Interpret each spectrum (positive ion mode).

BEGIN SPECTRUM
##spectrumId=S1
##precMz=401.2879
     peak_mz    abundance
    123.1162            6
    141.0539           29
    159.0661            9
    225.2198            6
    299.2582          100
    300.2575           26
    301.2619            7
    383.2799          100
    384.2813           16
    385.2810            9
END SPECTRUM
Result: Tentative formulas, best first: C22H41O6+ (58% of fragment height). The first would be C22H40O6 as [M+H]+. Under C22H41O6+: fragment formulas: 383.2799 C22H39O5+, 299.2582 C18H35O3+, 225.2198 C15H29O+, 159.0661 C7H11O4+, 141.0539 C7H9O3+, 123.1162 C9H15+. Retention time: 469 s.

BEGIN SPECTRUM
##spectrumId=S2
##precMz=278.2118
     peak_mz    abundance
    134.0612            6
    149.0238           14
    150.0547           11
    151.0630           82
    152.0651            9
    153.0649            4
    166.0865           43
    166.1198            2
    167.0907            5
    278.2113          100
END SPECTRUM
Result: Tentatively 2-Ethylhexyl 4-(dimethylamino)benzoate, CCCCC(CC)COC(=O)c1ccc(N(C)C)cc1 (C17H27NO2, [M+H]+). Class: Benzene and substituted derivatives. (p = 0.68). Retention time: 471 s.
Candidates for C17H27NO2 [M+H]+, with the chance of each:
2-Ethylhexyl 4-(dimethylamino)benzoate, CCCCC(CC)COC(=O)c1ccc(N(C)C)cc1 68%
octyl 4-(dimethylamino)benzoate, CCCCCCCCOC(=O)c1ccc(N(C)C)cc1 8%
not listed 24%
Peak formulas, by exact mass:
m/z 278.2113 C17H28NO2+ (precursor)
m/z 166.0865 C9H12NO2+
m/z 151.0630 C8H9NO2+•
m/z 150.0547 C8H8NO2+

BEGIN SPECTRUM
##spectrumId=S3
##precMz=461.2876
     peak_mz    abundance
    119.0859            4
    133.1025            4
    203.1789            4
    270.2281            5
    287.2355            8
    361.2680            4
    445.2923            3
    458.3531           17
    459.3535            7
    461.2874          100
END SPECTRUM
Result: Fragments with one fitting formula: 119.0859 C9H11+. Retention time: 478 s.

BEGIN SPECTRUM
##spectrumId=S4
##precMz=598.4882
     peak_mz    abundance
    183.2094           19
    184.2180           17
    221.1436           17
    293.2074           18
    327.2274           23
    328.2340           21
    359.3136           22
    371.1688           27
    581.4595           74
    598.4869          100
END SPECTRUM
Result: Mass differences fit NH3 to 581.4595. Retention time: 486 s.

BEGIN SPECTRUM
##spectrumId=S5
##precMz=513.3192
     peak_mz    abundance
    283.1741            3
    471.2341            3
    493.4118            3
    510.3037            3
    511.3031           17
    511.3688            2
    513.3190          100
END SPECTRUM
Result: Tentative formulas, best first: C24H50O9P+ (47% of fragment height). Retention time: 510 s.

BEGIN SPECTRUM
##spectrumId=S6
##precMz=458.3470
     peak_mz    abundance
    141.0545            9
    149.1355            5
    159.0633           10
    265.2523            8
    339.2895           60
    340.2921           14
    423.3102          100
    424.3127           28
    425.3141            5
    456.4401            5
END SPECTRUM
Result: Best ion formula, uncertain: C25H48NO6+. Retention time: 512 s.
Peak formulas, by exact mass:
m/z 423.3102 C25H43O5+
m/z 339.2895 C21H39O3+
m/z 265.2523 C18H33O+
m/z 141.0545 C7H9O3+

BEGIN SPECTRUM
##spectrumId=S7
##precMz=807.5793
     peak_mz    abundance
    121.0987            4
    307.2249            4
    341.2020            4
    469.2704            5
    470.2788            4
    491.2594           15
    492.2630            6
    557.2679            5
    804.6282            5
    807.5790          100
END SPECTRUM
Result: Unassigned. Retention time: 516 s.

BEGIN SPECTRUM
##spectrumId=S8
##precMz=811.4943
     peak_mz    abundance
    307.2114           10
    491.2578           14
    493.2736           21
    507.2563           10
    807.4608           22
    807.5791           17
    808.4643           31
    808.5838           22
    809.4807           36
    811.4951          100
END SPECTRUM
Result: Unknown. Retention time: 525 s.

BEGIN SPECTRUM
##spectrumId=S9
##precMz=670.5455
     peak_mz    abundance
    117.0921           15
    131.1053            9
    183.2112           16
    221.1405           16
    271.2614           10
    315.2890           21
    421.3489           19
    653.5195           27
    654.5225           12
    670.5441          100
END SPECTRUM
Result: Mass differences fit NH3 to 653.5195. Retention time: 532 s.

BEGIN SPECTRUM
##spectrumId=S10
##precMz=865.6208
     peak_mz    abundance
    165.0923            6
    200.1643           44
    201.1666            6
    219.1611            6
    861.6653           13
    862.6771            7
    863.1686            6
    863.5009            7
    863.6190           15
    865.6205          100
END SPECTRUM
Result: Best ion formula, uncertain: C49H87NO9P+. The selected precursor is its M+1 isotope peak. Retention time: 534 s.

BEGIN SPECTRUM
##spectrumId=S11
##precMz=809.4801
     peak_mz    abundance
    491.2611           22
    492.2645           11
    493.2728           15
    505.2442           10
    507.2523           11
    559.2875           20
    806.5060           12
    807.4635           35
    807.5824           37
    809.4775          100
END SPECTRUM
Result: Unknown. Retention time: 538 s.

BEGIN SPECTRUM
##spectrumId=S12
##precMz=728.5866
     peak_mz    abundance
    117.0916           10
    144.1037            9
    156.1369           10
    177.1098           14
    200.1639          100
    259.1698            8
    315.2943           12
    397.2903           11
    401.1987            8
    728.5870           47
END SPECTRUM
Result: Fragments with one fitting formula: 117.0916 C6H13O2+. Retention time: 550 s.

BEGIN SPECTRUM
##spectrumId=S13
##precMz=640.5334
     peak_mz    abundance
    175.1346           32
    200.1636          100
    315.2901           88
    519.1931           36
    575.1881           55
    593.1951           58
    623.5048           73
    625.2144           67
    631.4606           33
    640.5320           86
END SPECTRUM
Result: Mass differences fit NH3 to 623.5048. Tentative formulas, best first: C41H70NO4+ (31% of fragment height). Retention time: 566 s.

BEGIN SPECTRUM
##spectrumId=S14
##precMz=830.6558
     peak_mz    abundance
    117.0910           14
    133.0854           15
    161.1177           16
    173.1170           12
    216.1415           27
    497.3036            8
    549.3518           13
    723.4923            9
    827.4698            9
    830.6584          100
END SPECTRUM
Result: Fragments with one fitting formula: 161.1177 C8H17O3+. Retention time: 581 s.

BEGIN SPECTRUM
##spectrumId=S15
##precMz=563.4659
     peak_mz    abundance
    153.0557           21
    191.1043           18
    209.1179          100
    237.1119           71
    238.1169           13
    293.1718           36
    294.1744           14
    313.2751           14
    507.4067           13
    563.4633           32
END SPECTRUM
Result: Tentative formulas, best first: C33H64NaO5+ (77% of fragment height). Retention time: 607 s.

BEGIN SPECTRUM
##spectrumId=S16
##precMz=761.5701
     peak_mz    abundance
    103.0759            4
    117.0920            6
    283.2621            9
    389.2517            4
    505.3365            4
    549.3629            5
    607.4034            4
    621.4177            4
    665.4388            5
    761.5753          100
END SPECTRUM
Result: Fragments with one fitting formula: 117.0920 C6H13O2+, 103.0759 C5H11O2+. Retention time: 613 s.

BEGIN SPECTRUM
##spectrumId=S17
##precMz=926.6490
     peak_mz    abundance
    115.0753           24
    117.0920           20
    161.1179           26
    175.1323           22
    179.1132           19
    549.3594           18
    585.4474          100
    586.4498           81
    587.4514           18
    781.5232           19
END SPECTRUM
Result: Fragments with one fitting formula: 161.1179 C8H17O3+, 117.0920 C6H13O2+. Retention time: 615 s.

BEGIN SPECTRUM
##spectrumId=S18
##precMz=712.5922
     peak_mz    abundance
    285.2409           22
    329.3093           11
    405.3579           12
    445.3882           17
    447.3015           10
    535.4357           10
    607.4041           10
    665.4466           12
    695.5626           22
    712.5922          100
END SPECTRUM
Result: Mass differences fit NH3 to 695.5626. Retention time: 621 s.

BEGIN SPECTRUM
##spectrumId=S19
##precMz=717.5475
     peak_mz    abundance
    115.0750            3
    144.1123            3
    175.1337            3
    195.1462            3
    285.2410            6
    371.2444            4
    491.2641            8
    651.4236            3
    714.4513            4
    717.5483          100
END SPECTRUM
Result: Fragments with one fitting formula: 144.1123 C6H14N3O+. Retention time: 622 s.

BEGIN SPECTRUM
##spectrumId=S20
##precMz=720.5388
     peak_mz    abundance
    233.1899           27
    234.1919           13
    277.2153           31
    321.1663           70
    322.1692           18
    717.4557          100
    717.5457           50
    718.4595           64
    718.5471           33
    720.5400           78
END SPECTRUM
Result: Unassigned. Retention time: 631 s.

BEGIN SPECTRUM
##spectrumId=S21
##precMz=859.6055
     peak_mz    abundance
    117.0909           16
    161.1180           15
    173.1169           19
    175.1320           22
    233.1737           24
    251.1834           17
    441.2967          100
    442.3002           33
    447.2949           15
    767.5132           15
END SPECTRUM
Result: Ion formula C52H84NaO8+; adduct and structure open. A better scan would help confirm this. (p = 0.97). Retention time: 633 s.
Peak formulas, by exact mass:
m/z 233.1737 C12H25O4+
m/z 175.1320 C9H19O3+
m/z 173.1169 C9H17O3+
m/z 161.1180 C8H17O3+
m/z 117.0909 C6H13O2+

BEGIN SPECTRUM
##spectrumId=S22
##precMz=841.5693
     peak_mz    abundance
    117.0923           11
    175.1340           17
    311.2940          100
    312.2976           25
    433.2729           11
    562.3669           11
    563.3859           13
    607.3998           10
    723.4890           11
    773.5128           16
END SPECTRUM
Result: No confident match or formula. Retention time: 666 s.

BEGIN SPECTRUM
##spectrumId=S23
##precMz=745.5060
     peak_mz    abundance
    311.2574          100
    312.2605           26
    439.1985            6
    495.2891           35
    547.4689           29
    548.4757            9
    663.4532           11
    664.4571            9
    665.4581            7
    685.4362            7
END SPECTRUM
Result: No confident match or formula. Retention time: 685 s.

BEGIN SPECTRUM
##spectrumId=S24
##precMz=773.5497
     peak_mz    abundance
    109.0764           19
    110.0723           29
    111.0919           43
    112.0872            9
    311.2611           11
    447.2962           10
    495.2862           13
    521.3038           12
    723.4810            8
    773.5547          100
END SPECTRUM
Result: Fragments with one fitting formula: 111.0919 C6H11N2+, 109.0764 C6H9N2+. Retention time: 693 s.

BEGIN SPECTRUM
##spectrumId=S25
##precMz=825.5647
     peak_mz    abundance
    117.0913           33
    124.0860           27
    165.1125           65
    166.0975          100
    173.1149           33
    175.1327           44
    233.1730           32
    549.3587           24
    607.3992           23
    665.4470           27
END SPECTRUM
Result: Fragments with one fitting formula: 117.0913 C6H13O2+. Retention time: 698 s.

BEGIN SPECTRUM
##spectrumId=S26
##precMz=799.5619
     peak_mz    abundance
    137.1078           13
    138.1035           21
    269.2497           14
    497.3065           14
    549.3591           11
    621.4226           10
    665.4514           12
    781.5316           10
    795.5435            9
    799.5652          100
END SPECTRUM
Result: Fragments with one fitting formula: 137.1078 C8H13N2+. Retention time: 700 s.

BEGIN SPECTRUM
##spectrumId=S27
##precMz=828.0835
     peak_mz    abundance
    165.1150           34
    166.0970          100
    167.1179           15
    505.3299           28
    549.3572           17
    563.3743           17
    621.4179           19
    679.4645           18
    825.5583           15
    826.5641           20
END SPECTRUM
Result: Fragments with one fitting formula: 166.0970 C8H12N3O+. Retention time: 703 s.

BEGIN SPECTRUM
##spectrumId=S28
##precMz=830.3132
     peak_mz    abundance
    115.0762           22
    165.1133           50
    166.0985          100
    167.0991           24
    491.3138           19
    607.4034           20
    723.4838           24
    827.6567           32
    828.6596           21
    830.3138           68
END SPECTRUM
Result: Fragments with one fitting formula: 115.0762 C6H11O2+. Retention time: 706 s.

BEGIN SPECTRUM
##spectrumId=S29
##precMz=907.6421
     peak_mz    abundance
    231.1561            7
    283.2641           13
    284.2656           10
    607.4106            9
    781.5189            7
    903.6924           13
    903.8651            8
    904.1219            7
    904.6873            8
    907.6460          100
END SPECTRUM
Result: Best ion formula, uncertain: C50H92NaO12+. Another ion of the same compound would help confirm this. Retention time: 722 s.

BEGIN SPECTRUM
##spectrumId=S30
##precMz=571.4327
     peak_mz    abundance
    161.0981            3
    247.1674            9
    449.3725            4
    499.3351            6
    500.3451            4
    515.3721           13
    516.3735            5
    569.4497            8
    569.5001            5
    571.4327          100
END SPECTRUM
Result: Best ion formula, uncertain: C34H60NaO5+. A better scan would help confirm this. (p = 0.70). Retention time: 725 s.
Peak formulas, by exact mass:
m/z 571.4327 C34H60NaO5+ (precursor)
m/z 515.3721 C30H52NaO5+
m/z 500.3451 C29H49NaO5+•
m/z 449.3725 C30H50NaO+
m/z 247.1674 C14H24NaO2+

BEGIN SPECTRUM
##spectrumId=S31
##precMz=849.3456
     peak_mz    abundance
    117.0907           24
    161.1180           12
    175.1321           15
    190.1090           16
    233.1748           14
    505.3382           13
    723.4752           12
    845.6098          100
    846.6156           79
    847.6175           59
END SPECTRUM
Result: Fragments with one fitting formula: 161.1180 C8H17O3+. Retention time: 731 s.

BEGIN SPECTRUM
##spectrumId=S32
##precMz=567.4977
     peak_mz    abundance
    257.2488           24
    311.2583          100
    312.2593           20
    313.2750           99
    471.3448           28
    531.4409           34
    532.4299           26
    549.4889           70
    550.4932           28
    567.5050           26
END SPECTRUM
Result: Best ion formula, uncertain: C35H67O5+. The call may need more than this one scan. (p = 0.53). Retention time: 732 s.
Peak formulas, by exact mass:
m/z 549.4889 C35H65O4+
m/z 313.2750 C19H37O3+
m/z 311.2583 C19H35O3+
m/z 257.2488 C16H33O2+

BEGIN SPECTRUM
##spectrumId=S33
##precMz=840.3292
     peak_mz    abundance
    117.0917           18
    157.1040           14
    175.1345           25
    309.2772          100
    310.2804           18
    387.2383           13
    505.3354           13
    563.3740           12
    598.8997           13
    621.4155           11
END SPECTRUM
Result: Best ion formula, uncertain: C39H54NO19+. (p = 0.57). Retention time: 744 s.
Peak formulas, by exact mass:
m/z 387.2383 C20H35O7+
m/z 309.2772 C20H37O2+
m/z 175.1345 C12H17N+•
m/z 117.0917 C6H13O2+

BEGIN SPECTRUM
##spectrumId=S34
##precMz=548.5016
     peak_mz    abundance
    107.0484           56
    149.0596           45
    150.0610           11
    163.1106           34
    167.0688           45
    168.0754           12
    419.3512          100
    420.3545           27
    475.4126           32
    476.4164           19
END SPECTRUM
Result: Likely Irganox 1076, CCCCCCCCCCCCCCCCCCOC(=O)CCc1cc(C(C)(C)C)c(O)c(C(C)(C)C)c1 or a close isomer (C35H62O3, [M+NH4]+). Class: Fatty Acyls. (p = 0.70). Retention time: 749 s.
Candidates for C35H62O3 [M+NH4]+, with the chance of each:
Irganox 1076, CCCCCCCCCCCCCCCCCCOC(=O)CCc1cc(C(C)(C)C)c(O)c(C(C)(C)C)c1 70%
octadecyl 3-(2,3-ditert-butyl-4-hydroxyphenyl)propanoate, CCCCCCCCCCCCCCCCCCOC(=O)CCc1ccc(O)c(C(C)(C)C)c1C(C)(C)C 5%
not listed 25%
Peak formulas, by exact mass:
m/z 475.4126 C31H55O3+
m/z 419.3512 C27H47O3+
m/z 163.1106 C11H15O+
m/z 149.0596 C9H9O2+
m/z 107.0484 C7H7O+

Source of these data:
Organism or sample type: Cyanobacteria
MS platform: maXis
Dataset: Cyanobacteria Plate 32 33 34
Accession: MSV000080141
